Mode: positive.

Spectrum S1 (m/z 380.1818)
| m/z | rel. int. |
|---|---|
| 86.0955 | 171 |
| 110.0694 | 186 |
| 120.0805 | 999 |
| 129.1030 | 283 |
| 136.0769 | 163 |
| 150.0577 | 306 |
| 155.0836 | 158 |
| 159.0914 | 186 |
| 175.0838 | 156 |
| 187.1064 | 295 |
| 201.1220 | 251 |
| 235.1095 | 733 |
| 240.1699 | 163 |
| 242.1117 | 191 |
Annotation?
C18H26N3O6+; most likely C18H25N3O6 as [M+H]+. No structure assigned. A better scan would help confirm this. (p = 0.72). RT = 201 s.
Possible structures for C18H25N3O6 [M+H]+ (probability): 0.43 Asp-Phe-Val, CC(C)C(NC(=O)C(Cc1ccccc1)NC(=O)C(N)CC(=O)O)C(=O)O; 0.57 something else

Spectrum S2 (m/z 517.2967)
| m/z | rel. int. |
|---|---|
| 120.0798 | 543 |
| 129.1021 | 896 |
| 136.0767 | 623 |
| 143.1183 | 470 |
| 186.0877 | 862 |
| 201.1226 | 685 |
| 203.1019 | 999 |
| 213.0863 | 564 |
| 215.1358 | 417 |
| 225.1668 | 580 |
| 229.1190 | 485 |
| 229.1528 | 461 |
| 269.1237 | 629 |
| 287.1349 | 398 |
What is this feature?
C22H41N6O8+; most likely C22H40N6O8 as [M+H]+. No structure assigned. A better scan would help confirm this. (p = 0.82). RT = 193 s

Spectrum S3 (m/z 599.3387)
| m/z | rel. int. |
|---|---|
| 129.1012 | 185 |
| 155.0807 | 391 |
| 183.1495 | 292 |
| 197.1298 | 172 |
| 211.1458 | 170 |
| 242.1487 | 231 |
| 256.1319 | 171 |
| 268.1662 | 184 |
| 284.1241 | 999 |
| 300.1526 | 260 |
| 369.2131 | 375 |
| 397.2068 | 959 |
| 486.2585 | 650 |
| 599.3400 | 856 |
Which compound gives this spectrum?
C27H47N6O9+; most likely C27H46N6O9 as [M+H]+. No structure assigned. (p = 0.79). RT = 194 s

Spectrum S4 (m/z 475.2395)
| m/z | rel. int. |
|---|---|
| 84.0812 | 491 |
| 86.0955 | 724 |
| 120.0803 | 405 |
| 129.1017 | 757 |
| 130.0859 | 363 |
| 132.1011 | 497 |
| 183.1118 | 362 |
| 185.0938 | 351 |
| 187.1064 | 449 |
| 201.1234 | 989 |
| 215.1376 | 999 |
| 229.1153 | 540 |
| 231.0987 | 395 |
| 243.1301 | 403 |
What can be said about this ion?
By mass alone: 130.0859 C6H12NO2+, 129.1017 C6H13N2O+, 120.0803 C8H10N+. Commonly read as 120.0803 (phenylalanine immonium), though other structures fit. Formula: undetermined. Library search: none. RT = 196 s

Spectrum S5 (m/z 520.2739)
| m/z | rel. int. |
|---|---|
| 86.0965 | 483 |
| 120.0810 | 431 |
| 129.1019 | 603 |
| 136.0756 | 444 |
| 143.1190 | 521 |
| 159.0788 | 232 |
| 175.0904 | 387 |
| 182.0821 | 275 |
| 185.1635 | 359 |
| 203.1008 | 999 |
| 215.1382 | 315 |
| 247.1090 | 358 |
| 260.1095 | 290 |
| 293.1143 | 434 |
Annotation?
Best ion formula, uncertain: C25H38N5O7+. A better scan would help confirm this. (p = 0.59). RT = 196 s

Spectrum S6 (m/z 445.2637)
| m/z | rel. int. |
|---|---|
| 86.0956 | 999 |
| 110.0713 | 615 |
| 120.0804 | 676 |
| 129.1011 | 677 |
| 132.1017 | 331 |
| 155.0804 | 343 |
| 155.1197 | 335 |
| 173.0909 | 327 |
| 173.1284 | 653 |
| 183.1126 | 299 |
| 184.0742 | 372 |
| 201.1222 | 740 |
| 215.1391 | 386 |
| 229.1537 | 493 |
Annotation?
By mass alone: 173.1284 C8H17N2O2+, 120.0804 C8H10N+, 110.0713 C5H8N3+. Commonly read as 120.0804 (phenylalanine immonium), 110.0713 (histidine immonium), though other structures fit. Formula: undetermined. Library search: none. RT = 193 s

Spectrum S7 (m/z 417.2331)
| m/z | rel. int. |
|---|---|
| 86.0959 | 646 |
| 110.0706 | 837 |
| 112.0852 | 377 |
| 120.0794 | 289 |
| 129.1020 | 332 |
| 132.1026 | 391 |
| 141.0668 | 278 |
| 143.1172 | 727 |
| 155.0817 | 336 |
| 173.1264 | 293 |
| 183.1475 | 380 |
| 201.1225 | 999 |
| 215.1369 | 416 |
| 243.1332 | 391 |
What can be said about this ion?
Best ion formula, uncertain: C18H33N4O7+. This spectrum alone may not be enough to confirm it. (p = 0.69). RT = 191 s

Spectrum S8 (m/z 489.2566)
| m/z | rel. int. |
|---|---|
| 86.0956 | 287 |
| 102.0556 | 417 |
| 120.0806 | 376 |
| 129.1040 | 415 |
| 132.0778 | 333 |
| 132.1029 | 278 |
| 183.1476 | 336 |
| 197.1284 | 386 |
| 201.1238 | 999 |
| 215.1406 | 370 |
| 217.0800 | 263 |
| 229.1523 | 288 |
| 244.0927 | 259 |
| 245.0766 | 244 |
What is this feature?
By mass alone: 120.0806 C8H10N+. Commonly read as 120.0806 (phenylalanine immonium), though other structures fit. Formula: undetermined. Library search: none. RT = 203 s

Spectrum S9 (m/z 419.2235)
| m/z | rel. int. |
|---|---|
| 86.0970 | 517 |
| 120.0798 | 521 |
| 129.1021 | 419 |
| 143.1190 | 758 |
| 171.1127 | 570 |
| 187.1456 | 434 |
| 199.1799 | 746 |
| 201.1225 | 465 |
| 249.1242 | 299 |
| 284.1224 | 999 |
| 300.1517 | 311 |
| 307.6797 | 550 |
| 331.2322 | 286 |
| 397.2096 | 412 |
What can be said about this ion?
By mass alone: 171.1127 C8H15N2O2+, 129.1021 C6H13N2O+. Formula: undetermined. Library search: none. RT = 196 s

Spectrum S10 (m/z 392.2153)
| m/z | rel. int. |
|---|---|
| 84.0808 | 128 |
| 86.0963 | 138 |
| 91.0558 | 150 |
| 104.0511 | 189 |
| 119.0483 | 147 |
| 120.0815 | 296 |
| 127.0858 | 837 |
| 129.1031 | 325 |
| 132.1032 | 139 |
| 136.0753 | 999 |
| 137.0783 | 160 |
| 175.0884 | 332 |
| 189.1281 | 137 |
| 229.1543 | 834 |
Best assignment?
Best ion formula, uncertain: C20H30N3O5+. A better scan would help confirm this. (p = 0.66). RT = 201 s

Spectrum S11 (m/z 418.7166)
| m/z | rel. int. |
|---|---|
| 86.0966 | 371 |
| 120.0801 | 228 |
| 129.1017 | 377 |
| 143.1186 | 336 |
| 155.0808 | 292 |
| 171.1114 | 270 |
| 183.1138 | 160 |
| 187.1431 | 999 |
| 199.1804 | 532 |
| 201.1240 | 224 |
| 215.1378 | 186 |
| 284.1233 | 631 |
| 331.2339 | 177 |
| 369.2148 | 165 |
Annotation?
By mass alone: 155.0808 C7H11N2O2+, 129.1017 C6H13N2O+, 86.0966 C5H12N+. Commonly read as 86.0966 (leucine or isoleucine immonium), though other structures fit. Formula: undetermined. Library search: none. RT = 195 s

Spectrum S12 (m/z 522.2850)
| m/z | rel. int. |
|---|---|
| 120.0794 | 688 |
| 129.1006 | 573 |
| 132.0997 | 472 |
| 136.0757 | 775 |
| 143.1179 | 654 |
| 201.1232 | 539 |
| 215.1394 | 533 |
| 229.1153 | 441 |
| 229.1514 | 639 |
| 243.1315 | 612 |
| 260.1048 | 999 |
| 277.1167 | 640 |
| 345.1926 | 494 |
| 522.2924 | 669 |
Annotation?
By mass alone: 143.1179 C7H15N2O+, 136.0757 C8H10NO+. Commonly read as 136.0757 (tyrosine immonium), though other structures fit. Formula: undetermined. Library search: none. RT = 206 s

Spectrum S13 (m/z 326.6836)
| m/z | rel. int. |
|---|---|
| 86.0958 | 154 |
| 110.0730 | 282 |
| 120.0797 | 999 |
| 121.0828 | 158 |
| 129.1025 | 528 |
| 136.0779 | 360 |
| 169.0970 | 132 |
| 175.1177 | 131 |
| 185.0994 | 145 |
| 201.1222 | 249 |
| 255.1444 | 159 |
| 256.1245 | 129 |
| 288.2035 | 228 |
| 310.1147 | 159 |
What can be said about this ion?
By mass alone: 86.0958 C5H12N+. Commonly read as 86.0958 (leucine or isoleucine immonium), though other structures fit. Formula: undetermined. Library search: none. RT = 203 s

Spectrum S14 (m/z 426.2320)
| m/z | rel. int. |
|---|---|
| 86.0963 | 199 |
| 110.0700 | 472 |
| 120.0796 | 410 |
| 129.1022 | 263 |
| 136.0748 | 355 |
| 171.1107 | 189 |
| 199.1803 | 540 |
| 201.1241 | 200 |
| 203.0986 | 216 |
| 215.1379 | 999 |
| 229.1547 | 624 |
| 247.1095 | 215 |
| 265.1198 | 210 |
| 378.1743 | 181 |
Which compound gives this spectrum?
By mass alone: 129.1022 C6H13N2O+, 86.0963 C5H12N+. Commonly read as 86.0963 (leucine or isoleucine immonium), though other structures fit. Formula: undetermined. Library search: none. RT = 190 s

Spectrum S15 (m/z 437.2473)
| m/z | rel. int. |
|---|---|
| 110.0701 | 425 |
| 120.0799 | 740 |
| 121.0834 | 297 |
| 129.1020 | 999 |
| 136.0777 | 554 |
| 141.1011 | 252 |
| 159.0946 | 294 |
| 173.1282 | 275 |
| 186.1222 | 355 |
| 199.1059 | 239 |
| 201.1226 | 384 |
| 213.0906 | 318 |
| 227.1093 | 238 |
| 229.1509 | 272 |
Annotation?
By mass alone: 173.1282 C8H17N2O2+, 129.1020 C6H13N2O+. Formula: undetermined. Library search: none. RT = 199 s

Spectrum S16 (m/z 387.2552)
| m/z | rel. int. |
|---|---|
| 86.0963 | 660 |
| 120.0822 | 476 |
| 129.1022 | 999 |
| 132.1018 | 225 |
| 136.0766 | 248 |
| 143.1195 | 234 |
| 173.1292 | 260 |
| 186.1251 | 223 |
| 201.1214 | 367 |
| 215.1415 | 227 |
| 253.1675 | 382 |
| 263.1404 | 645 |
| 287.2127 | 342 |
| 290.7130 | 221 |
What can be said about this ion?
By mass alone: 132.1018 C6H14NO2+, 129.1022 C6H13N2O+, 86.0963 C5H12N+. Commonly read as 86.0963 (leucine or isoleucine immonium), though other structures fit. Formula: undetermined. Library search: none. RT = 206 s

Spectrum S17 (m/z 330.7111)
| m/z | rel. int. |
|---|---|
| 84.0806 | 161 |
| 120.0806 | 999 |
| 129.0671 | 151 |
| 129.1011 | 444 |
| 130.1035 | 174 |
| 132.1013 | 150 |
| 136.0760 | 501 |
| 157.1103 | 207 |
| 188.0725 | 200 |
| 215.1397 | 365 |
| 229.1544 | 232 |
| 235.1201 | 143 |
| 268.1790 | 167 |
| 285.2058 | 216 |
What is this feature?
By mass alone: 120.0806 C8H10N+, 84.0806 C5H10N+. Commonly read as 120.0806 (phenylalanine immonium), 84.0806 (lysine or pipecolate immonium), though other structures fit. Formula: undetermined. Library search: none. RT = 189 s

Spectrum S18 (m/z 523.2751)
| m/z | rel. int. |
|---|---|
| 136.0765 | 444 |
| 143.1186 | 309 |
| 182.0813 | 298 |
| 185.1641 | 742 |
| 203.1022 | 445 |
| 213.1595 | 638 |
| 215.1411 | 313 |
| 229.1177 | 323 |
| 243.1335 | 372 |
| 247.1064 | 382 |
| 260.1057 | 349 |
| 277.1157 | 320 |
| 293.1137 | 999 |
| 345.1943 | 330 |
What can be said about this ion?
C25H39N4O8+; most likely C25H38N4O8 as [M+H]+. No structure assigned. (p = 0.95). RT = 198 s

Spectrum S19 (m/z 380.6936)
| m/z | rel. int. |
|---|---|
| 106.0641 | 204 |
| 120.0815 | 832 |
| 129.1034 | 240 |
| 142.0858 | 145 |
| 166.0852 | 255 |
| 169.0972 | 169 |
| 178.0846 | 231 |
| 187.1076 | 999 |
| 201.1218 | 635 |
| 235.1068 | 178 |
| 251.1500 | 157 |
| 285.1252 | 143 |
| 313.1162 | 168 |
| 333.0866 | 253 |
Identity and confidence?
By mass alone: 169.0972 C8H13N2O2+, 142.0858 C7H12NO2+. Formula: undetermined. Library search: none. RT = 205 s

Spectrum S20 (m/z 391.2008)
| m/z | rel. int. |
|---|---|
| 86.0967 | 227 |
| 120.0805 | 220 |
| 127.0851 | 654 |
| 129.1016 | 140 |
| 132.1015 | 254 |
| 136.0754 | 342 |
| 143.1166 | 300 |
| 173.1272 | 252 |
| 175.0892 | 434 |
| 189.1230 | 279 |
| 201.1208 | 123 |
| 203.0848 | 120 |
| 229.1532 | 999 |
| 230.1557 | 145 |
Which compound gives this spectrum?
By mass alone: 136.0754 C8H10NO+, 132.1015 C6H14NO2+, 86.0967 C5H12N+. Commonly read as 136.0754 (tyrosine immonium), 86.0967 (leucine or isoleucine immonium), though other structures fit. Formula: undetermined. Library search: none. RT = 190 s

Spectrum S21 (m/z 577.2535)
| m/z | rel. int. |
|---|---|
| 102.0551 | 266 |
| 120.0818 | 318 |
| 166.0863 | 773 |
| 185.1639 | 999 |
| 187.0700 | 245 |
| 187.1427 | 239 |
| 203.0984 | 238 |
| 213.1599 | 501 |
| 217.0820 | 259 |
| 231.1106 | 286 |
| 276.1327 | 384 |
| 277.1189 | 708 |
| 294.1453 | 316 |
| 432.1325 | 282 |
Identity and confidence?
By mass alone: 166.0863 C9H12NO2+, 102.0551 C4H8NO2+. Formula: undetermined. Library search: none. RT = 201 s

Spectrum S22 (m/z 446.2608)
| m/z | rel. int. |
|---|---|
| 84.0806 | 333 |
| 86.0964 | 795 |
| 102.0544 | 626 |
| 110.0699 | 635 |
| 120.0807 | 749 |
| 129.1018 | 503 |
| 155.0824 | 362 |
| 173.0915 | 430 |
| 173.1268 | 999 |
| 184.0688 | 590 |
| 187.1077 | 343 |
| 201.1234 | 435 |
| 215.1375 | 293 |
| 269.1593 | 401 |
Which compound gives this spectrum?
By mass alone: 120.0807 C8H10N+, 102.0544 C4H8NO2+, 86.0964 C5H12N+. Commonly read as 120.0807 (phenylalanine immonium), 86.0964 (leucine or isoleucine immonium), though other structures fit. Formula: undetermined. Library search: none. RT = 197 s

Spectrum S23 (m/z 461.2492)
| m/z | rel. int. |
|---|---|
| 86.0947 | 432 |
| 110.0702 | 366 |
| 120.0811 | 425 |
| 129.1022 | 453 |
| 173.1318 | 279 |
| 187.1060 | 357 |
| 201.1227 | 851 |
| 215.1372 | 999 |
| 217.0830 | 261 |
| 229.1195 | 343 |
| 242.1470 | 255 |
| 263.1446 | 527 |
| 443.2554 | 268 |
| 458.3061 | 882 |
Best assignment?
By mass alone: 173.1318 C13H17+, 129.1022 C6H13N2O+. Formula: undetermined. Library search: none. RT = 192 s

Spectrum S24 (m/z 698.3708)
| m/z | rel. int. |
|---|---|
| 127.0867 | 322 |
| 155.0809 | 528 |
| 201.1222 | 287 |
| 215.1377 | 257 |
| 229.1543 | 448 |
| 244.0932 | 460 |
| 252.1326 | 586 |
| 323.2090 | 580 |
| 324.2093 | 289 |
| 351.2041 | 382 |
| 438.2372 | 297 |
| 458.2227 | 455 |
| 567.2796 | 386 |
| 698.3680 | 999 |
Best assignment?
C31H52N7O11+; most likely C31H51N7O11 as [M+H]+. No structure assigned. (p = 0.70). RT = 204 s

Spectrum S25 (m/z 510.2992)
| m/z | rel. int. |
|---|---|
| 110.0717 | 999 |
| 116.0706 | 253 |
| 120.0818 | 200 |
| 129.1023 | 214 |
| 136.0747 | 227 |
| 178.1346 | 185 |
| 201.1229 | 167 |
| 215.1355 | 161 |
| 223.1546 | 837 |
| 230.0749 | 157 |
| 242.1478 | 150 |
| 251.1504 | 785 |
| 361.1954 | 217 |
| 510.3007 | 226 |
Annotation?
By mass alone: 129.1023 C6H13N2O+, 116.0706 C5H10NO2+. Formula: undetermined. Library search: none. RT = 190 s

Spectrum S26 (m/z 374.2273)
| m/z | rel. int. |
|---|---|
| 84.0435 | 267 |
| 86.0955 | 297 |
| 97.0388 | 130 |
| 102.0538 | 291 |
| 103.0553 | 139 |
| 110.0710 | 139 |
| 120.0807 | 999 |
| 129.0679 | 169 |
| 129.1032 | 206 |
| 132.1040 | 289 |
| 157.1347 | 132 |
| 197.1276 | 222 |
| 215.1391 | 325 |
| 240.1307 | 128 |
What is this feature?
Best ion formula, uncertain: C17H32N3O6+. (p = 0.55). RT = 203 s.
Possible structures for C17H31N3O6 [M+H]+ (probability): 0.08 Glu-Ile-Leu, CCC(C)C(NC(=O)C(N)CCC(=O)O)C(=O)NC(CC(C)C)C(=O)O; 0.06 Leu-Glu-Leu, CC(C)CC(N)C(=O)NC(CCC(=O)O)C(=O)NC(CC(C)C)C(=O)O; 0.04 Ile-Glu-Ile, CCC(C)C(N)C(=O)NC(CCC(=O)O)C(=O)NC(C(=O)O)C(C)CC; 0.04 Leu-Glu-Ile, CCC(C)C(NC(=O)C(CCC(=O)O)NC(=O)C(N)CC(C)C)C(=O)O; 0.78 something else

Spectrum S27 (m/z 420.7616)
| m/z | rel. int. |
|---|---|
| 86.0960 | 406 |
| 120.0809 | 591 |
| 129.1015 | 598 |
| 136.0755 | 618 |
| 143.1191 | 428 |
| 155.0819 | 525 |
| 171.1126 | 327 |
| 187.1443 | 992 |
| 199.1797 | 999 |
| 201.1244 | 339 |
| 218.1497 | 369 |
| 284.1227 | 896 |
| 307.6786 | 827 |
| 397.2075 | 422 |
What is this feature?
By mass alone: 136.0755 C8H10NO+, 129.1015 C6H13N2O+, 120.0809 C8H10N+. Commonly read as 136.0755 (tyrosine immonium), 120.0809 (phenylalanine immonium), though other structures fit. Formula: undetermined. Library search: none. RT = 193 s

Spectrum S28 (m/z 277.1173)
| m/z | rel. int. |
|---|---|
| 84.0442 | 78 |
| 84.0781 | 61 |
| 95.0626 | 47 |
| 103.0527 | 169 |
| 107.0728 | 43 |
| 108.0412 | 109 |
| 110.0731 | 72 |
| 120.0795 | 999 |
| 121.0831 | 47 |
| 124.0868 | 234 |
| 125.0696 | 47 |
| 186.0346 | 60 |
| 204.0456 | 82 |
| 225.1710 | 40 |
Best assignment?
Fragment formulas: 125.0696 C6H9N2O+, 84.0442 C4H6NO+. Best ion formula, uncertain: C14H17N2O4+. RT = 200 s

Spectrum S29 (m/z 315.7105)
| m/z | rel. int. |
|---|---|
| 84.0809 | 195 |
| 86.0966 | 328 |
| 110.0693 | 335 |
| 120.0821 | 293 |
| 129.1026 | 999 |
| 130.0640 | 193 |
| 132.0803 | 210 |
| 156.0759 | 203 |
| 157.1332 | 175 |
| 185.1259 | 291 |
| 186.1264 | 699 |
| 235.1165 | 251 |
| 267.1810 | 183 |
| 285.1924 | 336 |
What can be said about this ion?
By mass alone: 86.0966 C5H12N+, 84.0809 C5H10N+. Commonly read as 86.0966 (leucine or isoleucine immonium), 84.0809 (lysine or pipecolate immonium), though other structures fit. Formula: undetermined. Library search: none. RT = 200 s

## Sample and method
Organism or sample type: Homo sapiens
MS platform: maXis
Extract: ethyl acetate and methanol
Method: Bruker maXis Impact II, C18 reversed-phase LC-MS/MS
Clinical group: cystic fibrosis
Material: sputum
Dataset: Longitudinal CF Sputum Samples
Keywords: Cystic Fibrosis
